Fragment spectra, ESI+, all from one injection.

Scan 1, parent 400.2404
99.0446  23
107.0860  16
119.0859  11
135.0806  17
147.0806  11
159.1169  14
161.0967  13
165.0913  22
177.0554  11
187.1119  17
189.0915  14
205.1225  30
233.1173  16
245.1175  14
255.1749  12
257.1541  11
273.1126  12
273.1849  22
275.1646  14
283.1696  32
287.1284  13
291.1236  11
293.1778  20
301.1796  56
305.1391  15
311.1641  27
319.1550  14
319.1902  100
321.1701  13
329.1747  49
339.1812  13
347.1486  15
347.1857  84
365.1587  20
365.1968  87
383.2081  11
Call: By mass alone: 159.1169 C12H15+, 119.0859 C9H11+, 107.0860 C8H11+, 99.0446 C5H7O2+. Retention 3.9 min.

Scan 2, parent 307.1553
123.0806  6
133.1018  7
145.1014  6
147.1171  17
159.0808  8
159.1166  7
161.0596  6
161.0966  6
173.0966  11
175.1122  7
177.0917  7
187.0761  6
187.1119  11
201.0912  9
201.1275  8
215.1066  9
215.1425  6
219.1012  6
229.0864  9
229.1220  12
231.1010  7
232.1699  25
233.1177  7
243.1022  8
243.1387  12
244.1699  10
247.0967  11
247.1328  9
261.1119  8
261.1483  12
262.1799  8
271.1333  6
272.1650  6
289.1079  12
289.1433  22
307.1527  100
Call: By mass alone: 159.1166 C12H15+, 147.1171 C11H15+, 145.1014 C11H13+, 133.1018 C10H13+. Retention 3.9 min.

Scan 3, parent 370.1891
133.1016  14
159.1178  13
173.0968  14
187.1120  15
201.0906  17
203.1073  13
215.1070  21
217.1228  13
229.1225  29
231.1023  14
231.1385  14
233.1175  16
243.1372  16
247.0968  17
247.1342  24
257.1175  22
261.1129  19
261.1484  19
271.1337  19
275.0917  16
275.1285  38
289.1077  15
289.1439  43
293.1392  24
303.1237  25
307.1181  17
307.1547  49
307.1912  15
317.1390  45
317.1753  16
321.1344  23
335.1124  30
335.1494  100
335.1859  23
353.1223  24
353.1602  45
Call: Likely calcium adduct ion: CaC17H32NO5+. Retention 3.9 min.

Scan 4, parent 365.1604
99.0445  73 C5H7O2+
107.0859  29 C8H11+
109.0653  27 C7H9O+
119.0860  38 C9H11+
121.0650  29 C8H9O+
133.1013  28 C10H13+
147.0806  29 C10H11O+
157.1021  27 C12H13+
161.0955  34
173.0964  28 C12H13O+
185.0964  28 C13H13O+
187.1117  28 C13H15O+
189.0920  27 C12H13O2+
199.1124  28 C14H15O+
203.1075  31 C13H15O2+
215.1070  28 C14H15O2+
217.1213  27
227.1070  43 C15H15O2+
229.1222  28 C15H17O2+
241.1223  39 C16H17O2+
245.1165  35
255.1381  30 C17H19O2+
259.1310  41
269.1170  27 C17H17O3+ (C2H8O4 lost)
273.1130  30 C16H17O4+ (C3H8O3 lost)
283.1336  30 C18H19O3+ (CH6O4 lost)
287.1286  49 C17H19O4+ (C2H6O3 lost)
301.1445  56 C18H21O4+ (CH2O2 + H2O lost)
301.1806  30
305.1389  37 C17H21O5+ (C2H4O2 lost)
319.1544  37 C18H23O5+ (CH2O2 lost)
329.1383  40 C19H21O5+ (2 H2O lost)
329.1754  30
347.1492  64 C19H23O6+ (H2O lost)
347.1859  39
365.1589  100 C19H25O7+ precursor
Call: Likely formula C19H24O7 ([M+H]+, ion C19H25O7+). Retention 3.9 min.

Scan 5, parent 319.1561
107.0861  13 C8H11+
119.0862  15 C9H11+
135.0809  15 C9H11O+
145.1015  15 C11H13+
159.0809  13 C11H11O+
173.0966  17 C12H13O+
185.0964  15 C13H13O+
189.0919  12 C12H13O2+
199.0756  12 C13H11O2+
199.1119  19 C14H15O+
201.0917  12 C13H13O2+
201.1276  12 C14H17O+
203.1071  15 C13H15O2+
213.0905  23
213.1290  18 C15H17O+
215.1071  12 C14H15O2+
217.0862  14 C13H13O3+
217.1228  14 C14H17O2+
227.1076  19 C15H15O2+ (C3H8O3 lost)
227.1434  13 C16H19O+ (C2H4O4 lost)
231.1025  15 C14H15O3+ (C4H8O2 lost)
231.1381  22 C15H19O2+ (C3H4O3 lost)
241.0865  16 C15H13O3+ (C3H10O2 lost)
241.1218  24
245.0813  16 C14H13O4+ (C4H10O lost)
255.1024  17 C16H15O3+ (C2H8O2 lost)
255.1384  17 C17H19O2+ (CH2O2 + H2O lost)
259.0970  26 C15H15O4+ (C3H8O lost)
259.1340  32 C16H19O3+ (C2H4O2 lost)
273.1138  17 C16H17O4+ (C2H6O lost)
273.1497  30 C17H21O3+ (CH2O2 lost)
283.1333  24 C18H19O3+ (2 H2O lost)
301.1078  32
301.1444  51 C18H21O4+ (H2O lost)
301.1812  17
319.1544  100 C18H23O5+ precursor
Call: Likely formula C18H22O5 ([M+H]+, ion C18H23O5+). Retention 4.0 min.

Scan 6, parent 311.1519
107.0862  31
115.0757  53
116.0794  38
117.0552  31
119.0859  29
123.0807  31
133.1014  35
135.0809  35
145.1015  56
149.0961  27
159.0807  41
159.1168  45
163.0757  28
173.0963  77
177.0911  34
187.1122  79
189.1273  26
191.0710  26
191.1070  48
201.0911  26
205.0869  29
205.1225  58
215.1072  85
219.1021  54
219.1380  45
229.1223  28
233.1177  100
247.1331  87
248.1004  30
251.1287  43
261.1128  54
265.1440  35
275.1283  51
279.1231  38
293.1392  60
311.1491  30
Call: By mass alone: 159.1168 C12H15+, 145.1015 C11H13+, 133.1014 C10H13+, 119.0859 C9H11+, 117.0552 C5H9O3+, 107.0862 C8H11+. Ranked ion formulas (unconfirmed): C16H24ClN2O2+ 0.31; C15H24N2O3P+ 0.16; C17H19N4O2+ 0.11. Retention 4.0 min.

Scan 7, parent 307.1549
105.0704  7 C8H9+
119.0862  7 C9H11+
133.1019  6 C10H13+
135.0808  7 C9H11O+
145.1014  11 C11H13+
157.1015  9 C12H13+
159.0806  7 C11H11O+
159.1169  9 C12H15+
161.0965  10 C11H13O+
173.0966  13 C12H13O+
175.1119  8 C12H15O+
177.0917  7 C11H13O2+
187.0762  8 C12H11O2+
187.1124  12 C13H15O+
201.0915  12 C13H13O2+
201.1276  10 C14H17O+
205.1223  7 C13H17O2+
215.1073  10 C14H15O2+ (C3H8O3 lost)
219.1025  10 C13H15O3+ (C4H8O2 lost)
219.1390  7 C14H19O2+ (C3H4O3 lost)
229.0861  8 C14H13O3+ (C3H10O2 lost)
229.1230  12 C15H17O2+ (C2H6O3 lost)
233.1168  12
243.1016  8 C15H15O3+ (C2H8O2 lost)
243.1384  10 C16H19O2+ (CH2O2 + H2O lost)
247.0965  16 C14H15O4+ (C3H8O lost)
247.1329  11 C15H19O3+ (C2H4O2 lost)
261.1129  11 C15H17O4+ (C2H6O lost)
261.1493  14 C16H21O3+ (CH2O2 lost)
271.1331  9 C17H19O3+ (2 H2O lost)
271.1700  6
275.0928  7
289.1083  15
289.1436  27 C17H21O4+ (H2O lost)
289.1808  14
307.1541  100 C17H23O5+ precursor
Call: Likely formula C17H22O5 ([M+H]+, ion C17H23O5+). Retention 4.0 min.
Possible structures for C17H22O5 [M+H]+ (probability): 0.12 Tenulin, CC1CC2OC(=O)C3(C)C2C(OC3(C)O)C2(C)C(=O)C=CC12 | 0.88 other

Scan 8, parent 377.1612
81.0706  13 C6H9+
95.0497  16 C6H7O+
107.0859  14 C8H11+
109.0654  17 C7H9O+
119.0859  13 C9H11+
121.0655  13 C8H9O+
133.1016  13 C10H13+
135.0810  15 C9H11O+
145.1015  13 C11H13+
157.1017  15 C12H13+
161.0964  15 C11H13O+
189.0913  17 C12H13O2+
211.1126  14 C15H15O+
213.0922  18 C14H13O2+
225.1276  15 C16H17O+
227.1075  13 C15H15O2+
229.1225  14 C15H17O2+
239.1070  15 C16H15O2+
239.1431  18 C17H19O+
241.1228  14 C16H17O2+
253.1229  19 C17H17O2+
257.1173  14 C16H17O3+
267.1390  15 C18H19O2+
271.1330  21 C17H19O3+
285.1498  18 C18H21O3+ (C2H4O4 lost)
299.1286  26 C18H19O4+ (C2H6O3 lost)
313.1435  21 C19H21O4+ (CH2O2 + H2O lost)
313.1806  18
317.1400  22 C18H21O5+ (C2H4O2 lost)
331.1549  22 C19H23O5+ (CH2O2 lost)
341.1027  14
341.1750  14
359.1121  13
359.1497  37 C20H23O6+ (H2O lost)
359.1892  31
377.1592  100 C20H25O7+ precursor
Call: Likely formula C20H24O7 ([M+H]+, ion C20H25O7+). Retention 4.0 min.

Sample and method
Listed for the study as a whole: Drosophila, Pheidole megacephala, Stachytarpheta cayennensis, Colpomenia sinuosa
Acquired on: Q Exactive
Run details: latitude and longitude as deposited: 21.59 N, 157.96 W; method: C18 reverse phase, positive mode, Q Exactive; material: seawater dissolved organic matter; extract: methanol (100%)
Data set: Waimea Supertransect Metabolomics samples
